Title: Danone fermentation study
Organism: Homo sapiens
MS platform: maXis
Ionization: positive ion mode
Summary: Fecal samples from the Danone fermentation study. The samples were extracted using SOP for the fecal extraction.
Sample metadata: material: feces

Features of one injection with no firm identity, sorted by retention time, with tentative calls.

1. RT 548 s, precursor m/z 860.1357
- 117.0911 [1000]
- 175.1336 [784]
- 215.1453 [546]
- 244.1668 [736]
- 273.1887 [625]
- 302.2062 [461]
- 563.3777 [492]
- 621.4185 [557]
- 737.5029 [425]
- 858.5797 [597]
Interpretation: By mass alone: 117.0911 C6H13O2+.

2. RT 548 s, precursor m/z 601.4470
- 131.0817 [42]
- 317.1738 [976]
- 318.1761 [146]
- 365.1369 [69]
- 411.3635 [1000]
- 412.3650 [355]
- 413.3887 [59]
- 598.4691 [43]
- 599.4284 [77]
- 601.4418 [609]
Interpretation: Tentative composition C37H61O6+. A better scan would help confirm this.
Peaks: 601.4418 C37H61O6+ precursor; 411.3635 C29H47O+ loss of C8H14O5; 317.1738 C19H25O4+

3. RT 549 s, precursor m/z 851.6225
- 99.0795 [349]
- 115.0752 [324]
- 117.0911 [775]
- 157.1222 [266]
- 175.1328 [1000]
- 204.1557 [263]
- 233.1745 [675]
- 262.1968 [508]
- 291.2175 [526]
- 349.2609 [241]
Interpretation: By mass alone: 157.1222 C9H17O2+, 117.0911 C6H13O2+.

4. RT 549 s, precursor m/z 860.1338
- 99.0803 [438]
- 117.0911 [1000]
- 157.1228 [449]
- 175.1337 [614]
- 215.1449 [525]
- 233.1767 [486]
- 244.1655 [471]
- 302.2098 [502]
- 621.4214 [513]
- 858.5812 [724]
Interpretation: By mass alone: 157.1228 C9H17O2+, 117.0911 C6H13O2+.

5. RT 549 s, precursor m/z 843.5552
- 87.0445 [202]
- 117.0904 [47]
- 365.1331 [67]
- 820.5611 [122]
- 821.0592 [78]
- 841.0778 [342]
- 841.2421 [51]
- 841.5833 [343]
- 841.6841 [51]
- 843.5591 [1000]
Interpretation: By mass alone: 87.0445 C4H7O2+.

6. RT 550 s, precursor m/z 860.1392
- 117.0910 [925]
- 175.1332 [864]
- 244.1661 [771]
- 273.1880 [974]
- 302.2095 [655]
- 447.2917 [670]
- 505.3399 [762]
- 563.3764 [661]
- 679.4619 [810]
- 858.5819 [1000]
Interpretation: By mass alone: 117.0910 C6H13O2+.

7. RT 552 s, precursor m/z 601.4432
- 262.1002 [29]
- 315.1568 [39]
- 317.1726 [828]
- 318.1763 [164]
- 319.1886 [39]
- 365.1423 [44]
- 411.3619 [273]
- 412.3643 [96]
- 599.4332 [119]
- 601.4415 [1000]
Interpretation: Tentative composition C37H61O6+. A better scan would help confirm this.
Peaks: 601.4415 C37H61O6+ precursor; 411.3619 C29H47O+ loss of C8H14O5; 319.1886 C19H27O4+; 317.1726 C19H25O4+

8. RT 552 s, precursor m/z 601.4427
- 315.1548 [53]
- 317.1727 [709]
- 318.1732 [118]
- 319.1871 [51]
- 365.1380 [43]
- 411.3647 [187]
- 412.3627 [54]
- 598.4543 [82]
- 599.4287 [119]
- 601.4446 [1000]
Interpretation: Tentative composition C37H61O6+. A better scan would help confirm this.
Peaks: 601.4446 C37H61O6+ precursor; 317.1727 C19H25O4+

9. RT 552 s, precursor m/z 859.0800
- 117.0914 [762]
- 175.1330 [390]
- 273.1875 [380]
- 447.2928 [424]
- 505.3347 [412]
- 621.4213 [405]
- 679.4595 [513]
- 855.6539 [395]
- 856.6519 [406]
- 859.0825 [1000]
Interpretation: By mass alone: 117.0914 C6H13O2+.

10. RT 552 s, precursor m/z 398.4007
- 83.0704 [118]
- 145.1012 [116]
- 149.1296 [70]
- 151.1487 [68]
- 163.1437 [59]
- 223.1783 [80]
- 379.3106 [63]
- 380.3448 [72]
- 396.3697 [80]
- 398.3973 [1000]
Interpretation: Tentative composition C25H52NO2+. A better scan would help confirm this.

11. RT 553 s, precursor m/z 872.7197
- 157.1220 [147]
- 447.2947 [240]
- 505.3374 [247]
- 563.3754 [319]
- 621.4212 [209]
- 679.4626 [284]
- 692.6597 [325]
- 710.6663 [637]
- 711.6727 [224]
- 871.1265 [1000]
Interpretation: Tentative composition C50H98NO10+. A better scan would help confirm this.

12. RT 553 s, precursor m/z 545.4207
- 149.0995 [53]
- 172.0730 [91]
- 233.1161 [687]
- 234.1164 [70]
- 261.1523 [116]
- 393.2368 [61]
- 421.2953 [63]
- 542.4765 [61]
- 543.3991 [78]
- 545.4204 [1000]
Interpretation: Tentative composition C34H57O5+.
Peaks: 545.4204 C34H57O5+ precursor; 421.2953 C25H41O5+ loss of C9H16; 233.1161 C14H17O3+

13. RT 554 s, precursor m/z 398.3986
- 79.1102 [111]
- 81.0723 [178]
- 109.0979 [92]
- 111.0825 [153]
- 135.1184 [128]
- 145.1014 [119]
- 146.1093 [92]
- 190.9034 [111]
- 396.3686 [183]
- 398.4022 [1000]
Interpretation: By mass alone: 145.1014 C11H13+.

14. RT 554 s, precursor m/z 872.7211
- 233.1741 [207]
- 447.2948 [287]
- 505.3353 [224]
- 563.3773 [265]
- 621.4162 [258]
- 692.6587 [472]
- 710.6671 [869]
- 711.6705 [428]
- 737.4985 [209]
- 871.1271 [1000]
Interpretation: Tentative composition C50H98NO10+.
Peaks: 710.6671 C44H88NO5+ loss of C6H10O5; 563.3773 C29H55O10+; 505.3353 C26H49O9+; 447.2948 C23H43O8+; 233.1741 C12H25O4+

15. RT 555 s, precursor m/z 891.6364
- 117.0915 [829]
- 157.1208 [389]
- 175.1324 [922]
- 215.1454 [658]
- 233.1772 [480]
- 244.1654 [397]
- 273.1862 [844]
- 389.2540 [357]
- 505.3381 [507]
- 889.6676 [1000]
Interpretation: By mass alone: 117.0915 C6H13O2+.

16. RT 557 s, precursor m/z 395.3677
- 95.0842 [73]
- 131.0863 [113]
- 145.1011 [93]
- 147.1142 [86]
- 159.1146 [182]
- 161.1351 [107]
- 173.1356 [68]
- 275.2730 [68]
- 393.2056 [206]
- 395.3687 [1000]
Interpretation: Tentative composition C29H47+.

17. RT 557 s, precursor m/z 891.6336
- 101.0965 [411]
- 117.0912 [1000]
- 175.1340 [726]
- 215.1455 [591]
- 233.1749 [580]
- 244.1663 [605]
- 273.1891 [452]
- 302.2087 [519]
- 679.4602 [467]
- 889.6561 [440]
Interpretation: By mass alone: 117.0912 C6H13O2+, 101.0965 C6H13O+.

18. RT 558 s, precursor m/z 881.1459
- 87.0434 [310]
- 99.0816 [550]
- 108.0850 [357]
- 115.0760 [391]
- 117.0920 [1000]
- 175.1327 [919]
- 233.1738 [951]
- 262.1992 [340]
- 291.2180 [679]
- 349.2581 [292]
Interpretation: By mass alone: 115.0760 C6H11O2+, 87.0434 C4H7O2+.

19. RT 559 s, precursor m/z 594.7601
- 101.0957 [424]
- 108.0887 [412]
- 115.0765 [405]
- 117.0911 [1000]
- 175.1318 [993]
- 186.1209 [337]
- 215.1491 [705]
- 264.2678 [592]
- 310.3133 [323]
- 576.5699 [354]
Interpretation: By mass alone: 117.0911 C6H13O2+.

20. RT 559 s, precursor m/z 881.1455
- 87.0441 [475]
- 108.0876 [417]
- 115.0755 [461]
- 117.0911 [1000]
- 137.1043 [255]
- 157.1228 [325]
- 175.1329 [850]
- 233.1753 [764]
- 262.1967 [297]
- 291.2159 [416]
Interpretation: By mass alone: 157.1228 C9H17O2+, 117.0911 C6H13O2+, 115.0755 C6H11O2+, 87.0441 C4H7O2+.

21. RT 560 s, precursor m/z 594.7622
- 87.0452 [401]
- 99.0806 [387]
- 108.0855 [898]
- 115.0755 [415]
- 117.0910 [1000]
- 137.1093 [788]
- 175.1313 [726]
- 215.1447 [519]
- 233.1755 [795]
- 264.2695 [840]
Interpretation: By mass alone: 117.0910 C6H13O2+, 115.0755 C6H11O2+, 99.0806 C6H11O+.

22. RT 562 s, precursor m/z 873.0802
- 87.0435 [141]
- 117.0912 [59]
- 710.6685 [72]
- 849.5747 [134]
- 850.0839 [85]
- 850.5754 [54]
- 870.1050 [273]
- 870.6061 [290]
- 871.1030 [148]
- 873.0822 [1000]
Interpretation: By mass alone: 117.0912 C6H13O2+, 87.0435 C4H7O2+.

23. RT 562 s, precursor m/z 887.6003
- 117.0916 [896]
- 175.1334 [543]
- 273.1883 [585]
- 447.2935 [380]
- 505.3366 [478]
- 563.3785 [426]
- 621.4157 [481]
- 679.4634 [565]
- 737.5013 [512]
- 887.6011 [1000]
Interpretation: By mass alone: 117.0916 C6H13O2+.

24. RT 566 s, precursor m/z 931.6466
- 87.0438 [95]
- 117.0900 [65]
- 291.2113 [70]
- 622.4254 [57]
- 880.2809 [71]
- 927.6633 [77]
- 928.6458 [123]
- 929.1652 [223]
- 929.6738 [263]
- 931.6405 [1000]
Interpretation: By mass alone: 87.0438 C4H7O2+.

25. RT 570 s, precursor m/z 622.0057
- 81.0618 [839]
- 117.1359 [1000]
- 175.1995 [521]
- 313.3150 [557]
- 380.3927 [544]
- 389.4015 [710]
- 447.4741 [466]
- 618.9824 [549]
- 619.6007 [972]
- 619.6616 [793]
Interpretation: Unassigned.

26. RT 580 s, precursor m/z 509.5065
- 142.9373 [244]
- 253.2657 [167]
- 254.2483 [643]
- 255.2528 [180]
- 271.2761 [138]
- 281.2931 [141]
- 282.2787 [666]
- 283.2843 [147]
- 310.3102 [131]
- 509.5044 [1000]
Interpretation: Ion C32H65N2O2+, likely [M+H]+ of C32H64N2O2; structure open. A better scan would help confirm this.
Chance of each structure for C32H64N2O2 [M+H]+: N-[2-(tetradecanoylamino)ethyl]hexadecanamide, CCCCCCCCCCCCCCCC(=O)NCCNC(=O)CCCCCCCCCCCCC, p=0.47; something else, p=0.53
Peaks: 509.5044 C32H65N2O2+ precursor; 310.3102 C20H40NO+ loss of C12H25NO; 282.2787 C18H36NO+; 281.2931 C18H37N2+; 254.2483 C16H32NO+

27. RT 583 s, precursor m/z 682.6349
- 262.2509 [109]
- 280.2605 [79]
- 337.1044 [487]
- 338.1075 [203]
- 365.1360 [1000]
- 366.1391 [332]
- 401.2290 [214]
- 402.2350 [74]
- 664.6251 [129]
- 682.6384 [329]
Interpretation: Ion formula C42H84NO5+; adduct and structure open.

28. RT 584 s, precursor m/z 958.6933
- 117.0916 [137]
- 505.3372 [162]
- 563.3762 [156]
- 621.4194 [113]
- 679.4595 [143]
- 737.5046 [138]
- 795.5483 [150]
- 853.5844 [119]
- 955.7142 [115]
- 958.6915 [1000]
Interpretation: By mass alone: 117.0916 C6H13O2+.

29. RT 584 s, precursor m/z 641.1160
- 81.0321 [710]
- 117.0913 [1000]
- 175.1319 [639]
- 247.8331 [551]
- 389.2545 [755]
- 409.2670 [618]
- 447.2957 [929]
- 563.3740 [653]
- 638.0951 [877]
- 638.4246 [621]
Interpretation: Tentative composition C30H25O16+. A better scan would help confirm this. Much of the strong signal is not assigned to this ion.

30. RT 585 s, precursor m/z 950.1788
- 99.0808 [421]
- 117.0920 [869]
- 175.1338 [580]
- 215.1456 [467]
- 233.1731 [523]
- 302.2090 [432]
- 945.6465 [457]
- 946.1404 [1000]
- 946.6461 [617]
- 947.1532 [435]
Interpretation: By mass alone: 99.0808 C6H11O+.

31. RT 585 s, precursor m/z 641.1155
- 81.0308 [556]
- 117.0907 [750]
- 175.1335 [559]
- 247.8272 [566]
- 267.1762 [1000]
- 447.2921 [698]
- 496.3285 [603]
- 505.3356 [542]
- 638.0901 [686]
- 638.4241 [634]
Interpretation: Tentative composition C30H25O16+. A better scan would help confirm this. Much of the strong signal is not assigned to this ion.

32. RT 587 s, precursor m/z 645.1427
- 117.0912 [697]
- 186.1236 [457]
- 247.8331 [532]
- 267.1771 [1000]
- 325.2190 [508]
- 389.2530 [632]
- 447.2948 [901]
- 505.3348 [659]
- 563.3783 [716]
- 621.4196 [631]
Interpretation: By mass alone: 117.0912 C6H13O2+.

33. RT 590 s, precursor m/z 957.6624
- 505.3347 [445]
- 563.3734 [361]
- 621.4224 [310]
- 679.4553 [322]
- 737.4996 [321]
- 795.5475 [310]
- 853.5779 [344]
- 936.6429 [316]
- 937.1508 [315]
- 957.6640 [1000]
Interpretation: No confident match or formula.

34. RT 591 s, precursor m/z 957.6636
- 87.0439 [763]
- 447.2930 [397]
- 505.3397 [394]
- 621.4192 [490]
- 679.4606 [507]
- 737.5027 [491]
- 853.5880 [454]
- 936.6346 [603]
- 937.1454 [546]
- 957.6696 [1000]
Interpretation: By mass alone: 87.0439 C4H7O2+.
